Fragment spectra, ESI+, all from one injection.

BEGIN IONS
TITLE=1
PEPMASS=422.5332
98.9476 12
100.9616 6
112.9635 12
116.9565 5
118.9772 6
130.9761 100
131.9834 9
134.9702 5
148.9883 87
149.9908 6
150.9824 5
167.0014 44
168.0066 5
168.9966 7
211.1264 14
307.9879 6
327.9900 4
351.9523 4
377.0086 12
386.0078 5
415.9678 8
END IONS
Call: Likely inorganic or metal-containing ion. Elutes at 5 s.

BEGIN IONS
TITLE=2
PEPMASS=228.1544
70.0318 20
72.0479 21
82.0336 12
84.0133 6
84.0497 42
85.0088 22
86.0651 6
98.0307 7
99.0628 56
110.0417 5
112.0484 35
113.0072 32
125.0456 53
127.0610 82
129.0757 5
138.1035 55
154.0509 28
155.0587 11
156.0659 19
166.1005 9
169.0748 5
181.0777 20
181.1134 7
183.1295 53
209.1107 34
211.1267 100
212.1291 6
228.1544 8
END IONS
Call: Losses from the precursor: NH3 to 211.1267. Elutes at 25 s.

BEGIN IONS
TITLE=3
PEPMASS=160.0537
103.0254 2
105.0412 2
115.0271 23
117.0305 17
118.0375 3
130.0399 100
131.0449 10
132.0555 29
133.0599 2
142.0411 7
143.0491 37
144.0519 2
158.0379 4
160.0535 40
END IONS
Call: No confident match or formula. Elutes at 31 s.

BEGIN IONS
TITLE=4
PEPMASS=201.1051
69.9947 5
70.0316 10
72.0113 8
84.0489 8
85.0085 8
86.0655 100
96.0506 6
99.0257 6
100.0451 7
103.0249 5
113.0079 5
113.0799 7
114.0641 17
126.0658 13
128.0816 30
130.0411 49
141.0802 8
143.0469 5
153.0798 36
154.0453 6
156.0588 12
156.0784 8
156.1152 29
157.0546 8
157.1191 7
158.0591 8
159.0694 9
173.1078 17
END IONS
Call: Not annotated. Elutes at 40 s.

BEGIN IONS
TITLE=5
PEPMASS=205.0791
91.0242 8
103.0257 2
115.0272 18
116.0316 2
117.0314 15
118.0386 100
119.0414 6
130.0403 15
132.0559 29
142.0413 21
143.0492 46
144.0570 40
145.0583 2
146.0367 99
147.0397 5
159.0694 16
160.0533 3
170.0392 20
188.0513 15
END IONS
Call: Losses from the precursor: NH3 to 188.0513. Elutes at 47 s.

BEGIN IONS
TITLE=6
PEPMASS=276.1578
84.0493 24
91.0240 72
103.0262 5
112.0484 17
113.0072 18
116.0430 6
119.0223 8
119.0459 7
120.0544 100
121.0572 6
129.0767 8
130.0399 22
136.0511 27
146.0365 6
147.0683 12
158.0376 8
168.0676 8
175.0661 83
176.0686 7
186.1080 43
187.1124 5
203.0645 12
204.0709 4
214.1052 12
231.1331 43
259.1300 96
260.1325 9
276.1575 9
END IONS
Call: Losses from the precursor: NH3 to 259.1300. Elutes at 48 s.

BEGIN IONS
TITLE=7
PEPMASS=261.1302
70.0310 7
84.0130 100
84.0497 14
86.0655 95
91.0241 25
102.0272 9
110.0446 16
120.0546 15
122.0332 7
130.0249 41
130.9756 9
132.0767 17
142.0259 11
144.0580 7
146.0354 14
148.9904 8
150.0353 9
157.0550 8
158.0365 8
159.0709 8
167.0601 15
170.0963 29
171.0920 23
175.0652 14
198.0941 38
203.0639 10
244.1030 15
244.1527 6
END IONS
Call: Losses from the precursor: NH3 to 244.1030. Elutes at 62 s.

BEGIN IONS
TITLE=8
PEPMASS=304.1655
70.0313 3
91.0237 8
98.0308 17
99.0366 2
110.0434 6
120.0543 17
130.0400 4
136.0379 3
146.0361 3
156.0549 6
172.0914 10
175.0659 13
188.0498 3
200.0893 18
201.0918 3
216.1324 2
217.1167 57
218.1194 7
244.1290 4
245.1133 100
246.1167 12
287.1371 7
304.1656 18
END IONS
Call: Reads as magnesium adduct ion (MgC14H29O3Cl+). Elutes at 64 s.

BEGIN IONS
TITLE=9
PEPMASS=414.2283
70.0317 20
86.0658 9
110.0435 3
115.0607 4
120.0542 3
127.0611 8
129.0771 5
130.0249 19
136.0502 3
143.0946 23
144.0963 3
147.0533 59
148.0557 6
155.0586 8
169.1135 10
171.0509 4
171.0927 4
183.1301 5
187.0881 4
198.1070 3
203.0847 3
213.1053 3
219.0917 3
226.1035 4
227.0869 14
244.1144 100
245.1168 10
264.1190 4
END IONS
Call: Reads as magnesium adduct ion (MgC18H36N3O4S+). Elutes at 82 s.

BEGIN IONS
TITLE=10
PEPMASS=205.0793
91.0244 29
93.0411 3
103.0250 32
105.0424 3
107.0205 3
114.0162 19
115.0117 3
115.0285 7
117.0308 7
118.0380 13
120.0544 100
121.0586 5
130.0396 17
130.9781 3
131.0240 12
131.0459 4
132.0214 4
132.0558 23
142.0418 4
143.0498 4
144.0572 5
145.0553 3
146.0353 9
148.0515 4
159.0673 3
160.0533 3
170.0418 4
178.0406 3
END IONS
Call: Losses from the precursor: C3H9NO2 to 114.0162. Elutes at 87 s.

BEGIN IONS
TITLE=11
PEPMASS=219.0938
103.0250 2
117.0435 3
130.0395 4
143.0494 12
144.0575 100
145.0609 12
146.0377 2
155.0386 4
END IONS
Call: Likely inorganic or metal-containing ion. A better scan would help confirm this. Elutes at 98 s.

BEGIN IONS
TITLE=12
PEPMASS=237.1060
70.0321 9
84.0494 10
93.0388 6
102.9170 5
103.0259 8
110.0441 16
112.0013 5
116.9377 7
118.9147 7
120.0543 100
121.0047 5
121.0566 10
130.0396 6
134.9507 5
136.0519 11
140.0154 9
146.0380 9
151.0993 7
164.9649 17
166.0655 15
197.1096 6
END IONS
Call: Not annotated. Elutes at 110 s.

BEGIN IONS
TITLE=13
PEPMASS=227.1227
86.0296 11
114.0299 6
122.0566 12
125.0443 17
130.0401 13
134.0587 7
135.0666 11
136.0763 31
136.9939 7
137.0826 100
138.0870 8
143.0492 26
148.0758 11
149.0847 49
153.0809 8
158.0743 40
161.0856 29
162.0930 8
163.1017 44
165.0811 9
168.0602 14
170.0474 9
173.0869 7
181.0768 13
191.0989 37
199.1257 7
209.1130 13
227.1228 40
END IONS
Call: No confident match or formula. Elutes at 116 s.

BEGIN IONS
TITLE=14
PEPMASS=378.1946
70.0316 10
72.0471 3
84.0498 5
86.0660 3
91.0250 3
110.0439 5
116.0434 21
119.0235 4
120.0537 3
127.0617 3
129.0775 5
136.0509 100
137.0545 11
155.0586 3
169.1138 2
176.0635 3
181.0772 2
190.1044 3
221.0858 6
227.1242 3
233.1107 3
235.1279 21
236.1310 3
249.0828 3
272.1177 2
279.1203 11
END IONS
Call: Reads as magnesium adduct ion (MgC11H31N4O7Na+). Elutes at 129 s.

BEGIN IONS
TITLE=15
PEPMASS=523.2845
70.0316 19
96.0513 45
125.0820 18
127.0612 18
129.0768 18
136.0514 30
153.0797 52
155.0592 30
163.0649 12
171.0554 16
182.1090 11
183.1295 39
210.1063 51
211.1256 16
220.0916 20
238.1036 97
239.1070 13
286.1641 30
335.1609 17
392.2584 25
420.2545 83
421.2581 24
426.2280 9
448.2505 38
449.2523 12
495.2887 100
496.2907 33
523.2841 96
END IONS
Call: Losses from the precursor: CO to 495.2887, C2H5NO2 to 448.2505. Fragments with one fitting formula: 125.0820 C5H9N4+. Elutes at 138 s.

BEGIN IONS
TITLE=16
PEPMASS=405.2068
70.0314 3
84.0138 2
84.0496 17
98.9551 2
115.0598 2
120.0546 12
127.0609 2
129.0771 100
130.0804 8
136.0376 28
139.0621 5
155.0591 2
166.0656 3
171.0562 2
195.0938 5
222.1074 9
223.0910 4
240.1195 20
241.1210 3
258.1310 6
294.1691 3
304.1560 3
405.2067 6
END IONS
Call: Reads as magnesium adduct ion (MgC14H34N2O8Na+). Elutes at 140 s.

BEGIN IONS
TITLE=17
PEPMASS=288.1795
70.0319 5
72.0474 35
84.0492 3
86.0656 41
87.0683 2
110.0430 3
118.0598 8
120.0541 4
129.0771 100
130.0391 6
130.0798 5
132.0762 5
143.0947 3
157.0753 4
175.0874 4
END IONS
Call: Reads as magnesium adduct ion (MgC13H28O5+). Elutes at 142 s.

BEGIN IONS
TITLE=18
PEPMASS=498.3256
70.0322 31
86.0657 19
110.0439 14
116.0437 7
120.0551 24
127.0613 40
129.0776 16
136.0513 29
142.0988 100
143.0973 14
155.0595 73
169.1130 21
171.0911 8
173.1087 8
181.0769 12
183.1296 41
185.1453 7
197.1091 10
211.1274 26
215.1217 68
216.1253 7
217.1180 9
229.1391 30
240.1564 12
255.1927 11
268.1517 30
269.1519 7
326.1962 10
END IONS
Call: Fragments with one fitting formula: 171.0911 C11H11N2+, 120.0551 C6H6N3+. Elutes at 186 s.

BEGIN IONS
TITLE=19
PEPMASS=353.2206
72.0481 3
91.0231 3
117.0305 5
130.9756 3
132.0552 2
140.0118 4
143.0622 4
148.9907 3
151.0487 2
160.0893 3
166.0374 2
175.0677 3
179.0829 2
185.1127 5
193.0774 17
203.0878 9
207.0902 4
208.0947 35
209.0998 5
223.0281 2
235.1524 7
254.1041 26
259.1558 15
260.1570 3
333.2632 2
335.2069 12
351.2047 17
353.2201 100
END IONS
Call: Fragments with one fitting formula: 132.0552 C7H6N3+. Elutes at 245 s.

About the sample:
Source: Micrococcus sp.
Instrument: impact HD
Material: culture extract of skin isolate
Setting: human skin isolate
Medium: TSB
Extract: SPE HLB, 100% MeOH elution
Project: Human Skin Microbiome Isolates
MassIVE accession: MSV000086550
